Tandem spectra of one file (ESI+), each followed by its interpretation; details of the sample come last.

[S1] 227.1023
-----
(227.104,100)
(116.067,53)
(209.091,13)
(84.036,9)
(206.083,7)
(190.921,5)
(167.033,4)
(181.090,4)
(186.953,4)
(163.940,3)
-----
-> The ion is C10H15N2O4+. A better scan would help confirm this. RT = 51 s

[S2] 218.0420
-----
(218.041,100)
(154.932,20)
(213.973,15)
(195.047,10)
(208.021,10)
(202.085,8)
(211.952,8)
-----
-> The ion is C9H9NNaO4+. This ion alone may not settle the call. RT = 60 s

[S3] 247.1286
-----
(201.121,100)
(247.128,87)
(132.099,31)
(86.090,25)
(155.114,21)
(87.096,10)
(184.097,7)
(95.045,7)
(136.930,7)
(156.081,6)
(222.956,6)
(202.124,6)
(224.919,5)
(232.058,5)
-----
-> Likely formula C10H18N2O5 ([M+H]+, ion C10H19N2O5+). A better scan would help confirm this. Confidence 0.91. RT = 63 s.
Peaks: m/z 247.128 C10H19N2O5+ precursor; m/z 201.121 C9H17N2O3+; m/z 184.097 C9H14NO3+
Chance of each structure for C10H18N2O5 [M+H]+: Asp-Ile, CCC(C)C(NC(=O)C(N)CC(=O)O)C(=O)O 6%; aspartylleucine, CC(C)CC(NC(=O)C(N)CC(=O)O)C(=O)O 4%; not listed 90%

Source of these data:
Organism: Homo sapiens
MS platform: maXis
Clinical group: healthy
Material: urine
Title: DrugMetabolism
